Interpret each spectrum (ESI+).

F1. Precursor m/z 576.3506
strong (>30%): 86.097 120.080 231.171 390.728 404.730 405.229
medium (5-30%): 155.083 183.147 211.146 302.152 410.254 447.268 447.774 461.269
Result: By mass alone: 120.080 C8H10N+, 86.097 C5H12N+. Elutes at 3.0 min.

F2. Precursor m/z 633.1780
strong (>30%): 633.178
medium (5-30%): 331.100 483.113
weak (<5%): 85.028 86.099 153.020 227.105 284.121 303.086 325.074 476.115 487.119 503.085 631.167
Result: [M+Na]+ of C28H34O15; probably Hesperidin, COc1ccc(C2CC(=O)c3c(O)cc(OC4OC(COC5OC(C)C(O)C(O)C5O)C(O)C(O)C4O)cc3O2)cc1O or a near isomer. (p = 0.86). Elutes at 2.8 min.
Candidates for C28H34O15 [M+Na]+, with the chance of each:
Hesperidin, COc1ccc(C2CC(=O)c3c(O)cc(OC4OC(COC5OC(C)C(O)C(O)C5O)C(O)C(O)C4O)cc3O2)cc1O: 0.29
Neohesperidin, COc1ccc(C2CC(=O)c3c(O)cc(OC4OC(CO)C(O)C(O)C4OC4OC(C)C(O)C(O)C4O)cc3O2)cc1O: 0.10
COc1cc(C2CC(=O)c3c(O)cc(OC4OC(CO)C(O)C(O)C4OC4OC(C)C(O)C(O)C4O)cc3O2)ccc1O: 0.04
none of these: 0.57
Assigned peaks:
m/z 85.028 C4H5O2+
m/z 227.105 C13H16NaO2+
m/z 284.121 C21H16O+•
m/z 325.074 C9H18NaO11+
m/z 331.100 C12H20NaO9+
m/z 633.178 precursor

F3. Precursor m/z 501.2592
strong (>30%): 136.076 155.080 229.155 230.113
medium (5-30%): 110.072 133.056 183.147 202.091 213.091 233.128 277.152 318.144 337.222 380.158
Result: By mass alone: 136.076 C8H10NO+. Elutes at 2.8 min.

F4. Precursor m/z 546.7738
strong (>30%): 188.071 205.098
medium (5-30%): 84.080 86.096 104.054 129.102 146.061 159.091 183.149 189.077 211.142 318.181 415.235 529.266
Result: By mass alone: 159.091 C10H11N2+, 84.080 C5H10N+. Elutes at 2.7 min.

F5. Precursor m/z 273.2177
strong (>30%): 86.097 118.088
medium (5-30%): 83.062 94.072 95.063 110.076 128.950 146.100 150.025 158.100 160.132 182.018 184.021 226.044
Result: Tentative composition C14H29N2O3+. Likely class: Carboxylic acids and derivatives. (p = 0.68). Elutes at 3.0 min.
Assigned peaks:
m/z 86.097 C5H12N+

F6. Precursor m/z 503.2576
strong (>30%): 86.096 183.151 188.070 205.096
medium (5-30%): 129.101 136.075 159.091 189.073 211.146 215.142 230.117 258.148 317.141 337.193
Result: By mass alone: 159.091 C10H11N2+, 86.096 C5H12N+. Elutes at 2.7 min.

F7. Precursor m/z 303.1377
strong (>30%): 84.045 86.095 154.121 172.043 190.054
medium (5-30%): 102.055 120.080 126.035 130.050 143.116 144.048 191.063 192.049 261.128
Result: Likely formula C13H22N2O4S ([M+H]+, ion C13H23N2O4S+). (p = 0.74). Elutes at 2.6 min.
Candidates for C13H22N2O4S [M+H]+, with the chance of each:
CC(SCCC(NC=O)C(=O)O)C(=O)NC1CCCC1: 0.10
none of these: 0.90
Assigned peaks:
m/z 84.045 C4H6NO+
m/z 102.055 C4H8NO2+
m/z 120.080 C8H10N+
m/z 130.050 C5H8NO3+
m/z 144.048 C6H10NOS+
m/z 172.043 C7H10NO2S+
m/z 190.054 C7H12NO3S+
m/z 192.049 C10H10NOS+
m/z 261.128 C11H21N2O3S+ (loss of C2H2O)

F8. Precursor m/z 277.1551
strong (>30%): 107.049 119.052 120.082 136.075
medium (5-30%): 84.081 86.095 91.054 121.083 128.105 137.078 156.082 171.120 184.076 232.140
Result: [M+H]+ of C15H20N2O3; a weak lead is Cyclo(Tyr-Leu), CC(C)CC1NC(=O)C(Cc2ccc(O)cc2)NC1=O or something close to it. Likely class: Carboxylic acids and derivatives. (p = 0.56). Elutes at 2.6 min.
Candidates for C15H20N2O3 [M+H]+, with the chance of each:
Cyclo(Tyr-Leu), CC(C)CC1NC(=O)C(Cc2ccc(O)cc2)NC1=O: 0.36
CCC(C)C1NC(=O)C(Cc2ccc(O)cc2)NC1=O: 0.08
none of these: 0.56
Assigned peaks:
m/z 84.081 C5H10N+
m/z 91.054 C7H7+
m/z 107.049 C7H7O+
m/z 120.082 C8H10N+
m/z 136.075 C8H10NO+
m/z 184.076 C12H10NO+ (loss of C3H11NO2)

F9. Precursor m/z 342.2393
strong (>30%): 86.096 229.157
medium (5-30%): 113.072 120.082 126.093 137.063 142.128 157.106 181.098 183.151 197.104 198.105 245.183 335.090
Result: Likely formula C17H31N3O4 ([M+H]+, ion C17H32N3O4+). (p = 0.79). Elutes at 2.6 min.
Candidates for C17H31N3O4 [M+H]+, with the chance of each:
diprotin A, CCC(C)C(N)C(=O)N1CCCC1C(=O)NC(C(=O)O)C(C)CC: 0.10
Leu-Pro-Ile, CCC(C)C(NC(=O)C1CCCN1C(=O)C(N)CC(C)C)C(=O)O: 0.07
Leu-Pro-Leu, CC(C)CC(N)C(=O)N1CCCC1C(=O)NC(CC(C)C)C(=O)O: 0.03
none of these: 0.80
Assigned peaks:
m/z 86.096 C5H12N+
m/z 113.072 C5H9N2O+
m/z 181.098 C9H13N2O2+
m/z 229.157 C14H19N3+•

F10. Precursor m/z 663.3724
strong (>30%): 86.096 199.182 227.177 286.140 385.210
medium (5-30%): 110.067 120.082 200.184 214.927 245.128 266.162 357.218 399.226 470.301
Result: Likely formula C32H50N6O9 ([M+H]+, ion C32H51N6O9+). A better scan would help confirm this. (p = 0.89). Elutes at 2.9 min.
Assigned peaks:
m/z 86.096 C5H12N+
m/z 120.082 C8H10N+
m/z 199.182 C11H23N2O+
m/z 227.177 C12H23N2O2+
m/z 245.128 C14H17N2O2+
m/z 266.162 C12H20N5O2+
m/z 286.140 C12H20N3O5+
m/z 357.218 C21H29N2O3+
m/z 470.301 C27H40N3O4+

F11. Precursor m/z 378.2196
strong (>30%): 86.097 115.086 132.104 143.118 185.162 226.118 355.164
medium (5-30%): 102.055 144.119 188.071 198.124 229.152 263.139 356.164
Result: By mass alone: 143.118 C7H15N2O+, 115.086 C5H11N2O+, 102.055 C4H8NO2+, 86.097 C5H12N+. Elutes at 2.7 min.

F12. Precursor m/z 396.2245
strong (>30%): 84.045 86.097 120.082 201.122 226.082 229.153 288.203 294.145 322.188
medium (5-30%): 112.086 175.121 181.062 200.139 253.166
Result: By mass alone: 86.097 C5H12N+, 84.045 C4H6NO+. Elutes at 2.6 min.

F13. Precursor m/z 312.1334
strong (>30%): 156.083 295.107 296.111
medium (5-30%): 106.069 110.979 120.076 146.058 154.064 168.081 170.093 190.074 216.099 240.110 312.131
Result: Likely formula C17H17N3O3 ([M+H]+, ion C17H18N3O3+). A better scan would help confirm this. (p = 0.78). Elutes at 3.4 min.
Assigned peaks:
m/z 120.076 C3H10N3O2+
m/z 154.064 C11H8N+
m/z 168.081 C12H10N+
m/z 170.093 C7H12N3O2+
m/z 295.107 C17H15N2O3+ (loss of NH3)
m/z 312.131 precursor

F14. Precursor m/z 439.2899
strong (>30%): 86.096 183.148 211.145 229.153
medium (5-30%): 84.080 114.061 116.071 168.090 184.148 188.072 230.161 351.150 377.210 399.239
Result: The ion is C22H39N4O5+. A better scan would help confirm this. Elutes at 2.7 min.

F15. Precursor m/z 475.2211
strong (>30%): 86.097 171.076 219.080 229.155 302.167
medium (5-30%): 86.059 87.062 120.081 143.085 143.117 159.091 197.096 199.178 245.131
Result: Likely formula C20H34N4O7S ([M+H]+, ion C20H35N4O7S+). A better scan would help confirm this. (p = 0.75). Elutes at 2.6 min.
Candidates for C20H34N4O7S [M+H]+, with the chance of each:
CCC(C)C(NC(=O)C1CCCN1C(=O)C(CCSC)NC(=O)C(N)CC(=O)O)C(=O)O (in silico): 0.08
CSCCC(NC(=O)C(N)CC(=O)O)C(=O)N1CCCC1C(=O)NC(CC(C)C)C(=O)O (in silico): 0.03
none of these: 0.89
Assigned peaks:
m/z 86.097 C5H12N+
m/z 120.081 C8H10N+
m/z 143.085 C11H11+
m/z 159.091 C10H11N2+
m/z 171.076 C7H11N2O3+
m/z 229.155 C11H21N2O3+

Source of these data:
Organism: Gardnerella vaginalis
Mass spectrometer: maXis
Time: 72 h anaerobic incubation
Medium: fecal culture medium with bile salts
Method: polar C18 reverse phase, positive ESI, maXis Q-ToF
Material: bacterial culture
Extract: methanol
Strain: Gardnerella vaginalis JCP7276
Study: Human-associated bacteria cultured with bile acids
